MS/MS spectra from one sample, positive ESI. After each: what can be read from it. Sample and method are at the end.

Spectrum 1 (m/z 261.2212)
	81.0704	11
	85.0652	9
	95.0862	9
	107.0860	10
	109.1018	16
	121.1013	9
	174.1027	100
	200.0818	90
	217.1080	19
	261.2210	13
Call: Ion formula C18H29O+; adduct and structure open. Another ion of the same compound would help confirm this. It comes off at 466 s.

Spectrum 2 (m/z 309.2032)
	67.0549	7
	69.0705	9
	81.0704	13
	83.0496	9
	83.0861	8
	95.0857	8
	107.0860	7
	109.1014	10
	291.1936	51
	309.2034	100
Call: Neutral losses: H2O to 291.1936. By mass alone: 109.1014 C8H13+, 107.0860 C8H11+, 95.0857 C7H11+, 83.0861 C6H11+, 83.0496 C5H7O+, 81.0704 C6H9+, 69.0705 C5H9+. Formula candidates: C16H30NaO4+ (score 0.12, explains 69%). It comes off at 504 s.

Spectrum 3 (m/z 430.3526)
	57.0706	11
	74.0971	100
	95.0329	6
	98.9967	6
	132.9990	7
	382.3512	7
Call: Best ion formula, uncertain: C24H48NO5+. It comes off at 522 s.
Peak formulas, by exact mass: 57.0706 C4H9+; 74.0971 C4H12N+

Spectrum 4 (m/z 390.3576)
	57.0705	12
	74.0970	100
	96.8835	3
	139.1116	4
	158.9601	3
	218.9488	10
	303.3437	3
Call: Best ion formula, uncertain: C22H48NO4+. It comes off at 470 s.
Peak formulas, by exact mass: 57.0705 C4H9+; 74.0970 C4H12N+

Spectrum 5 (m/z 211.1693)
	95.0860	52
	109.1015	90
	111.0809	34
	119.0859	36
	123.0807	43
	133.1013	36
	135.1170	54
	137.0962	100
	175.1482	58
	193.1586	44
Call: Likely formula C13H22O2 ([M+H]+, ion C13H23O2+). It comes off at 462 s.
Peak formulas, by exact mass: 95.0860 C7H11+; 109.1015 C8H13+; 111.0809 C7H11O+; 123.0807 C8H11O+ loss of C5H12O; 133.1013 C10H13+ loss of C3H10O2; 135.1170 C10H15+ loss of C3H8O2; 137.0962 C9H13O+ loss of C4H10O; 175.1482 C13H19+ loss of 2 H2O; 193.1586 C13H21O+ loss of H2O

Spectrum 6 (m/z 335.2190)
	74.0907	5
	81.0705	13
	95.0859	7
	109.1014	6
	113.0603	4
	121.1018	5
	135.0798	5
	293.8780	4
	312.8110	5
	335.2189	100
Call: Best ion formula, uncertain: C18H32NaO4+. This spectrum alone may not be enough to confirm it. It comes off at 561 s.
Peak formulas, by exact mass: 81.0705 C6H9+; 95.0859 C7H11+; 109.1014 C8H13+; 113.0603 C6H9O2+; 121.1018 C9H13+; 335.2189 precursor

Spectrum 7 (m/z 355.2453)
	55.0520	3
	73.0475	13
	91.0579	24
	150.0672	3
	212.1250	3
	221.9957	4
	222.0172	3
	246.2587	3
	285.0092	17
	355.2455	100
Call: Reads as siloxane background ion. It comes off at 542 s.

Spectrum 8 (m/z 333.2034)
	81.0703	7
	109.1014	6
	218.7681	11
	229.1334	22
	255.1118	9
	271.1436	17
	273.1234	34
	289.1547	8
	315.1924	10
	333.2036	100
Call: Ion formula C18H30NaO4+; adduct and structure open. Another ion of the same compound would help confirm this. It comes off at 487 s.

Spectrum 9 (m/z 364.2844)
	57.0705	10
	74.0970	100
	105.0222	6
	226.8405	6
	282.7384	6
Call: Best ion formula, uncertain: C22H38NO3+. It comes off at 503 s.
Peak formulas, by exact mass: 57.0705 C4H9+; 74.0970 C4H12N+

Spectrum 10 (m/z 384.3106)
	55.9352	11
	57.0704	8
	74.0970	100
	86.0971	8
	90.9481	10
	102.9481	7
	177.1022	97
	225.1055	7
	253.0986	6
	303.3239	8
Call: Best ion formula, uncertain: C22H42NO4+. Another ion of the same compound would help confirm this. It comes off at 512 s.

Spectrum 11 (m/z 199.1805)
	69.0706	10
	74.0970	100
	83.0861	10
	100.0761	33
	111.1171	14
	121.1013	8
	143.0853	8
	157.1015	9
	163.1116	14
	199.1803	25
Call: Likely formula C11H22N2O ([M+H]+, ion C11H23N2O+). Likely class: Organic carbonic acids and derivatives. It comes off at 426 s.
Possible structures for C11H22N2O [M+H]+ (probability): 3-cyclohexyl-1,1-diethylurea, CCN(CC)C(=O)NC1CCCCC1 (0.20); other (0.80)
Peak formulas, by exact mass: 69.0706 C5H9+; 74.0970 C4H12N+; 83.0861 C6H11+; 100.0761 C5H10NO+ loss of C6H13N; 111.1171 C8H15+ loss of C3H8N2O; 121.1013 C9H13+ loss of C2H10N2O; 199.1803 precursor

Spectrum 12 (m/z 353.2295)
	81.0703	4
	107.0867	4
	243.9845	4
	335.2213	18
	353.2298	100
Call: Best ion formula, uncertain: C18H34NaO5+. It comes off at 471 s.

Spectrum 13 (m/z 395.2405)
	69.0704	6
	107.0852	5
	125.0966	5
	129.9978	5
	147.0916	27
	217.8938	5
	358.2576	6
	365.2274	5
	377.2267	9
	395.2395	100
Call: By mass alone: 125.0966 C8H13O+, 69.0704 C5H9+. It comes off at 420 s.

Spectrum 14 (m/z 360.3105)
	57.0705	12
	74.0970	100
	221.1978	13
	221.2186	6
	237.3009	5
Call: Best ion formula, uncertain: C20H42NO4+. It comes off at 516 s.
Peak formulas, by exact mass: 57.0705 C4H9+; 74.0970 C4H12N+

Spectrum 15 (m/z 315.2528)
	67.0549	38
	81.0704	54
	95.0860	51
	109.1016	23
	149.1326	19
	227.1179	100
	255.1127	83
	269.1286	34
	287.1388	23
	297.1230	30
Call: Ion formula C18H35O4+; adduct and structure open. Much of the strong signal is not assigned to this ion. It comes off at 513 s.

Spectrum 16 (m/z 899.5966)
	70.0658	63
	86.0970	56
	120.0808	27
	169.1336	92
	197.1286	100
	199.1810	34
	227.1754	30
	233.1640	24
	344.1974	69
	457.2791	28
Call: By mass alone: 169.1336 C9H17N2O+, 120.0808 C8H10N+, 86.0970 C5H12N+. It comes off at 465 s.

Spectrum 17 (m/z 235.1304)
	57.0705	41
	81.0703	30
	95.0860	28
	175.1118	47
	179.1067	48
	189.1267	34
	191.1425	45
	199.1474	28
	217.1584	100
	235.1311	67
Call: Ion formula C12H20NaO3+; adduct and structure open. Another ion of the same compound would help confirm this. It comes off at 474 s.
Peak formulas, by exact mass: 57.0705 C4H9+; 81.0703 C6H9+; 95.0860 C7H11+; 175.1118 C12H15O+ loss of H5NaO2; 179.1067 C11H15O2+ loss of CH5NaO; 235.1311 precursor

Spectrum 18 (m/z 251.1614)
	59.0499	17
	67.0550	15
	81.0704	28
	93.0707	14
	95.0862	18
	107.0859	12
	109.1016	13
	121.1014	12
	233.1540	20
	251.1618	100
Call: By mass alone: 109.1016 C8H13+, 95.0862 C7H11+, 81.0704 C6H9+. It comes off at 475 s.

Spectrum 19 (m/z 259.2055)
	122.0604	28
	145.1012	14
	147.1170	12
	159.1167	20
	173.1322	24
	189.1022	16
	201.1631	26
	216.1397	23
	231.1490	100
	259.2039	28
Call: Ion formula C18H27O+; adduct and structure open. It comes off at 442 s.

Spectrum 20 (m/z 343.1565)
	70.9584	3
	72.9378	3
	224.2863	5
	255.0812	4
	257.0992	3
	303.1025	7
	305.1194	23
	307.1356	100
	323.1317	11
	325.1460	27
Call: Neutral losses: H2O to 325.1460, 2 H2O to 307.1356. It comes off at 544 s.

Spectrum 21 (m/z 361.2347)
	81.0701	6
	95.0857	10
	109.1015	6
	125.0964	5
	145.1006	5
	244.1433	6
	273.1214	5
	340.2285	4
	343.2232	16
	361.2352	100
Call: By mass alone: 125.0964 C8H13O+, 109.1015 C8H13+, 95.0857 C7H11+, 81.0701 C6H9+. It comes off at 422 s.

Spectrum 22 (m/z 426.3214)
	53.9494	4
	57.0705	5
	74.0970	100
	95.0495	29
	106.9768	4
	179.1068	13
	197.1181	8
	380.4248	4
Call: Best ion formula, uncertain: C24H44NO5+. It comes off at 460 s.
Peak formulas, by exact mass: 57.0705 C4H9+; 74.0970 C4H12N+; 95.0495 C6H7O+; 179.1068 C11H15O2+; 197.1181 C11H17O3+

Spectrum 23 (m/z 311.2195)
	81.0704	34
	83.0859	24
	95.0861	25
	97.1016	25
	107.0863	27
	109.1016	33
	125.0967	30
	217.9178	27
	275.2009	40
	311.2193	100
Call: Best ion formula, uncertain: C16H32NaO4+. This spectrum alone may not be enough to confirm it. It comes off at 554 s.
Peak formulas, by exact mass: 81.0704 C6H9+; 83.0859 C6H11+; 95.0861 C7H11+; 97.1016 C7H13+; 107.0863 C8H11+; 109.1016 C8H13+; 125.0967 C8H13O+; 311.2193 precursor

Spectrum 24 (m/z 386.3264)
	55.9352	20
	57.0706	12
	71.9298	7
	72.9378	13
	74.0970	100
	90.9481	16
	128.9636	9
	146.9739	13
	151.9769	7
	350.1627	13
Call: Best ion formula, uncertain: C22H44NO4+. It comes off at 498 s.
Peak formulas, by exact mass: 57.0706 C4H9+; 74.0970 C4H12N+

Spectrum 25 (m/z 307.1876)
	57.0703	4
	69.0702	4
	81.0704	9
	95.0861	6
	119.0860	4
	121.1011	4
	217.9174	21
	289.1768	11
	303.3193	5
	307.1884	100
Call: Neutral losses: H2O to 289.1768. By mass alone: 121.1011 C9H13+, 95.0861 C7H11+, 81.0704 C6H9+, 69.0702 C5H9+, 57.0703 C4H9+. It comes off at 547 s.

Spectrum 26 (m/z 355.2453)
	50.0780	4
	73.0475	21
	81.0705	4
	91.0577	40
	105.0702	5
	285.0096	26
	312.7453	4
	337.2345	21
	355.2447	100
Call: Reads as siloxane background ion. It comes off at 488 s.

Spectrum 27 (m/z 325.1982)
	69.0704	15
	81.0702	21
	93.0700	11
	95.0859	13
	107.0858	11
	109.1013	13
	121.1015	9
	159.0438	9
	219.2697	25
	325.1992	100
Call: By mass alone: 121.1015 C9H13+, 109.1013 C8H13+, 107.0858 C8H11+, 95.0859 C7H11+, 93.0700 C7H9+, 81.0702 C6H9+, 69.0704 C5H9+. It comes off at 420 s.

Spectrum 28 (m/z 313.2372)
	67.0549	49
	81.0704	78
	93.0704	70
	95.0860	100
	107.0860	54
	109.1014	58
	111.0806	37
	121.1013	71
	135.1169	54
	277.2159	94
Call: A weak lead: FA 18:1;O3, C18H34O5, [M+H-H2O]+. It comes off at 491 s.
Peak formulas, by exact mass: 67.0549 C5H7+; 81.0704 C6H9+; 93.0704 C7H9+; 95.0860 C7H11+; 107.0860 C8H11+; 109.1014 C8H13+; 111.0806 C7H11O+; 121.1013 C9H13+; 135.1169 C10H15+

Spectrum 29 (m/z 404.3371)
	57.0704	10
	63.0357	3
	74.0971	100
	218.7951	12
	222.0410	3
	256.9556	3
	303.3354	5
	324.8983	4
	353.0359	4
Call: Best ion formula, uncertain: C22H46NO5+. It comes off at 565 s.
Peak formulas, by exact mass: 57.0704 C4H9+; 74.0971 C4H12N+

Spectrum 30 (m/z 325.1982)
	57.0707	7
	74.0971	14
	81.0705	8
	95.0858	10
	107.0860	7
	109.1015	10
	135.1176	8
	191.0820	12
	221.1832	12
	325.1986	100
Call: Likely formula C16H30O5 ([M+Na]+, ion C16H30NaO5+). Another ion of the same compound would help confirm this. It comes off at 456 s.
Peak formulas, by exact mass: 57.0707 C4H9+; 81.0705 C6H9+; 95.0858 C7H11+; 107.0860 C8H11+; 109.1015 C8H13+; 135.1176 C10H15+; 325.1986 precursor

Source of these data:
Sample origin: Fischerella muscicola PCC 7414
Acquired on: Q Exactive HF
Setting: shaking flask culture
Extract: solid phase extraction
Material: culture supernatant
Project: Non-targeted metabolomics with extracts of 20 cyanobacterial strains - contribution to microbeMASST
MassIVE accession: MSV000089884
